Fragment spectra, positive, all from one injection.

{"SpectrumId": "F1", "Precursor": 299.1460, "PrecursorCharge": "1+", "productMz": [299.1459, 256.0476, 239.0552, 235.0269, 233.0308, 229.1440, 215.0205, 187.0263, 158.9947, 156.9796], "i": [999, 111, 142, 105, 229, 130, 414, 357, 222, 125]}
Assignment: Tentative composition C13H24NaO6+. This spectrum alone may not be enough to confirm it. Much of the strong signal is not assigned to this ion. RT = 8.4 min

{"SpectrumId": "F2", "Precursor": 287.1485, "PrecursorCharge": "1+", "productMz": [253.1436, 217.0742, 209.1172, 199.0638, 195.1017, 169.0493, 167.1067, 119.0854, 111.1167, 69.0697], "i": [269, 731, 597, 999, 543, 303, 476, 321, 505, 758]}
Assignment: Tentative composition C14H23O6+. (p = 0.81). RT = 8.4 min.
Peak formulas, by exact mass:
69.0697: C5H9+
111.1167: C8H15+
119.0854: C9H11+
167.1067: C10H15O2+
169.0493: C8H9O4+
195.1017: C11H15O3+ (loss of C3H8O3)
209.1172: C12H17O3+ (loss of C2H6O3)

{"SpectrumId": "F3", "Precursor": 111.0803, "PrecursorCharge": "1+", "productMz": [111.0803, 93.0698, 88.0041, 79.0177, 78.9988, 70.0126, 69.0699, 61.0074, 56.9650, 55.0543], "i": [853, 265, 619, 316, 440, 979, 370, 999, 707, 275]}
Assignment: Ion C7H11O+, likely [M+H]+ of C7H10O; structure open. Much of the strong signal is not assigned to this ion. RT = 8.4 min

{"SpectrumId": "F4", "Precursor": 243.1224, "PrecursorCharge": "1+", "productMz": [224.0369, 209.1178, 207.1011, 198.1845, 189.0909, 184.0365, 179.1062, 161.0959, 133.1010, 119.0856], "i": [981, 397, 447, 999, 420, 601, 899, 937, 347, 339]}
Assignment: Tentative composition C12H19O5+. (p = 0.84). RT = 8.4 min.
Peak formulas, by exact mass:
119.0856: C9H11+
133.1010: C10H13+
161.0959: C11H13O+ (loss of CH6O4)
179.1062: C11H15O2+ (loss of CH2O2 + H2O)
189.0909: C12H13O2+ (loss of 3 H2O)
207.1011: C12H15O3+ (loss of 2 H2O)

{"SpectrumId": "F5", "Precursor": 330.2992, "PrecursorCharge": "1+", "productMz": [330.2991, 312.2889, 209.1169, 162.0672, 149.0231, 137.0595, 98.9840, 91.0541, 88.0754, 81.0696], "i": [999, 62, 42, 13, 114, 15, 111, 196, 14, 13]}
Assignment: Tentative composition C19H40NO3+. RT = 8.4 min

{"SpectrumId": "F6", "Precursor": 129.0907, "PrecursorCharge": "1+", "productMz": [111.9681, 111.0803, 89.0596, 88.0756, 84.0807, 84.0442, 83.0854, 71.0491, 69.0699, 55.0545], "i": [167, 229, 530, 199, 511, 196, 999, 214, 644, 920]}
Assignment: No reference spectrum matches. No formula scored well. Precursor loses H2O to 111.0803, CH2O2 to 83.0854, C2H4O2 to 69.0699. By mass alone: 111.0803 C7H11O+, 89.0596 C4H9O2+, 88.0756 C4H10NO+, 84.0807 C5H10N+, 84.0442 C4H6NO+, 83.0854 C6H11+, 71.0491 C4H7O+, 69.0699 C5H9+, 55.0545 C4H7+. RT = 8.5 min

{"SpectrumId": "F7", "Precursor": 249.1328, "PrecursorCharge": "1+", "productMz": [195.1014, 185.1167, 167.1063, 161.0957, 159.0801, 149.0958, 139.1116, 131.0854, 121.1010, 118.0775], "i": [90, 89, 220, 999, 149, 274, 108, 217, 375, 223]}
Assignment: Composition C11H21O6+; not identified further. (p = 0.99). RT = 8.5 min.
Peak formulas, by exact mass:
118.0775: C9H10+•
121.1010: C9H13+
131.0854: C10H11+
139.1116: C9H15O+
149.0958: C10H13O+
159.0801: C11H11O+ (loss of H10O5)
167.1063: C10H15O2+ (loss of CH6O4)
185.1167: C10H17O3+ (loss of CH2O2 + H2O)
195.1014: C11H15O3+ (loss of 3 H2O)

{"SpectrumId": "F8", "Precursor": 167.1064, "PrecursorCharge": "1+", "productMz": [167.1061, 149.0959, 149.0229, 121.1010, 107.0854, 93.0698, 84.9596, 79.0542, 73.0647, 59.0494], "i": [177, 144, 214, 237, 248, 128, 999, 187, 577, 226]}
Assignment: Composition C10H15O2+; not identified further. (p = 0.98). RT = 8.5 min.
Peak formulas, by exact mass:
59.0494: C3H7O+
73.0647: C4H9O+ (loss of C6H6O)
79.0542: C6H7+ (loss of C4H8O2)
93.0698: C7H9+ (loss of C3H6O2)
107.0854: C8H11+ (loss of C2H4O2)
121.1010: C9H13+ (loss of CH2O2)
149.0959: C10H13O+ (loss of H2O)
167.1061: precursor

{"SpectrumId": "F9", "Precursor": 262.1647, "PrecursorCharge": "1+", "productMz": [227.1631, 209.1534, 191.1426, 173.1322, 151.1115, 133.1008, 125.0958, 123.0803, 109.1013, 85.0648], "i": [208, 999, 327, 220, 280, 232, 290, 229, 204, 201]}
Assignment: Tentative composition C12H24NO5+. This spectrum alone may not be enough to confirm it. (p = 0.71). RT = 8.5 min.
Peak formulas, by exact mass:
85.0648: C5H9O+
109.1013: C8H13+
123.0803: C8H11O+
125.0958: C8H13O+
133.1008: C10H13+
151.1115: C10H15O+

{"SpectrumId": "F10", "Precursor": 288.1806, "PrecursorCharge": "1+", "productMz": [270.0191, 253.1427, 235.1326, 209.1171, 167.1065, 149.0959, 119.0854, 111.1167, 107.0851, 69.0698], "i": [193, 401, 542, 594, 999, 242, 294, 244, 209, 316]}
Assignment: Tentative composition C14H26NO5+. (p = 0.87). RT = 8.5 min.
Peak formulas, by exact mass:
69.0698: C5H9+
107.0851: C8H11+
111.1167: C8H15+
119.0854: C9H11+
149.0959: C10H13O+
167.1065: C10H15O2+
209.1171: C12H17O3+ (loss of C2H9NO2)
235.1326: C14H19O3+ (loss of 2 H2O + NH3)
253.1427: C14H21O4+ (loss of H2O + NH3)

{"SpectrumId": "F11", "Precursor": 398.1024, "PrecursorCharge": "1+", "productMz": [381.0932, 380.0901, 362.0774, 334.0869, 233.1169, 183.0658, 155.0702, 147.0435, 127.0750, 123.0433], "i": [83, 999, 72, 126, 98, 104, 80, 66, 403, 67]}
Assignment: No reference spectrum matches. No formula scored well. Precursor loses CH2O2 + H2O to 334.0869. By mass alone: 155.0702 C8H11O3+. RT = 8.5 min

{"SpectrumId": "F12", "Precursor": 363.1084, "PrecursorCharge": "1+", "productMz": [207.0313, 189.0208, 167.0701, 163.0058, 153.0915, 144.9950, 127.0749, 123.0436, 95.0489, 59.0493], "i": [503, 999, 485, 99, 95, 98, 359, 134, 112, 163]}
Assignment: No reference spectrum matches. No formula scored well. By mass alone: 153.0915 C9H13O2+, 95.0489 C6H7O+, 59.0493 C3H7O+. RT = 8.5 min

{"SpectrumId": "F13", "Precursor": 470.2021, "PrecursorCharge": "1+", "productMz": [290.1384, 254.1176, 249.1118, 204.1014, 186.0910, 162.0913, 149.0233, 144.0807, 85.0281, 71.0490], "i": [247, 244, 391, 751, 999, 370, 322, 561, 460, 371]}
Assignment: Tentative composition C22H32NO10+. (p = 0.85). RT = 8.5 min.
Candidates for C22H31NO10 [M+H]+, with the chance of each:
CC1OC(OCC2OC(OCCc3c[nH]c4ccccc34)C(O)C(O)C2O)C(O)C(O)C1O, p=0.17
other, p=0.83
Peak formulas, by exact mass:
71.0490: C4H7O+
85.0281: C4H5O2+
144.0807: C10H10N+
149.0233: C8H5O3+
162.0913: C10H12NO+
186.0910: C12H12NO+
204.1014: C12H14NO2+
249.1118: C14H17O4+
254.1176: C16H16NO2+
290.1384: C16H20NO4+

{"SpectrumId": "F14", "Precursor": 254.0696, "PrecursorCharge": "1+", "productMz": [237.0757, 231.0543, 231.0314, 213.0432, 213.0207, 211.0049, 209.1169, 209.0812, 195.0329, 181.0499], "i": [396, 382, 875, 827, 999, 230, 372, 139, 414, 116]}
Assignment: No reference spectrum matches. No formula scored well. RT = 8.5 min

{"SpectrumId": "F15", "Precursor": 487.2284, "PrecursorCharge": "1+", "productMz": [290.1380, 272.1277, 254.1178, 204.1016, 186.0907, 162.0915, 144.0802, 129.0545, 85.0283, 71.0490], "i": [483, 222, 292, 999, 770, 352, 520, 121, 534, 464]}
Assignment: Tentative composition C22H35N2O10+. (p = 0.51). RT = 8.6 min.
Peak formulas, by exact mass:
71.0490: C4H7O+
85.0283: C4H5O2+
129.0545: C6H9O3+
144.0802: C10H10N+
162.0915: C10H12NO+
186.0907: C12H12NO+
204.1016: C12H14NO2+
254.1178: C16H16NO2+
290.1380: C16H20NO4+

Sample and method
Organisms in the study include: Bacteria, Fungi
MS platform: Q Exactive Plus
This injection: method: reverse phase LC-MS/MS, Q Exactive Plus; material: wood shavings extract; extract: 50% methanol soak
Data set: Chemical composition of material extractives influences microbial growth and dynamics on wetted wood materials
